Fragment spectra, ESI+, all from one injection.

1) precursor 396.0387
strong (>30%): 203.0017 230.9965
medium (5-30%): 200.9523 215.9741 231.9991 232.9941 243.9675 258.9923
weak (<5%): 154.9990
Formula candidates: C13H18NO9S2+ (score 0.20, explains 100%). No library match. RT = 11.1 min

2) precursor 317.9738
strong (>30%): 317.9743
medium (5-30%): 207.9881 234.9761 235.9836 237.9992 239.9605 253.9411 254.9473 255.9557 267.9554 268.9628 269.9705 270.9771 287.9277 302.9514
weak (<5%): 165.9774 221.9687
Reads as inorganic or metal-containing ion. RT = 11.1 min

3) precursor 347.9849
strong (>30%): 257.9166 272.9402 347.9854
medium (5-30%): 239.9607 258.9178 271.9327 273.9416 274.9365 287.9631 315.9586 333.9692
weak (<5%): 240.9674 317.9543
Reads as inorganic or metal-containing ion. RT = 11.2 min

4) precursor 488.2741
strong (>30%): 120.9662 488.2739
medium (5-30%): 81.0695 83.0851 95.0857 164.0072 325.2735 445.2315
The ion is C22H44NNaO7P+. RT = 11.2 min

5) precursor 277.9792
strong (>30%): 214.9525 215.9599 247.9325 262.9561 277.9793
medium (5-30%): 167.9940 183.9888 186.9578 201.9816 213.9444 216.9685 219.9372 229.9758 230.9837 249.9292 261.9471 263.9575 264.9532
Losses from the precursor: CH4S to 229.9758. Formula candidates: C10H10Cl2NO2S+ (score 0.69, explains 79%). If right, neutral C10H9Cl2NO2S, [M+H]+. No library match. RT = 11.2 min

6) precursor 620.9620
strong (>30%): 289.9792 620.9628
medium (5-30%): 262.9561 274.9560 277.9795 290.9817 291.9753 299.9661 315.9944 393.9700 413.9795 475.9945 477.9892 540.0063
Reads as inorganic or metal-containing ion. RT = 11.4 min

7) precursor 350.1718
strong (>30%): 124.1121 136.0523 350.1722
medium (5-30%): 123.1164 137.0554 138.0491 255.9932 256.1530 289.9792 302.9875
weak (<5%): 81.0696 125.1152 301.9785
By mass alone: 124.1121 C8H14N+, 123.1164 C9H15+. No confident formula. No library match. RT = 11.4 min

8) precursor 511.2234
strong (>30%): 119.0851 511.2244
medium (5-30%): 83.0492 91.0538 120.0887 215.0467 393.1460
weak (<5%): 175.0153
Ion formula probably C29H36O6P+. A better scan would help confirm this. RT = 11.6 min

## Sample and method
Sample origin: Burkholderia
Acquired on: impact
Time: 48 h
Medium: LB
Strain: Burkholderia cenocepacia J2315
Extract: ethyl acetate
Study: Burkholderia trimethoprim LB
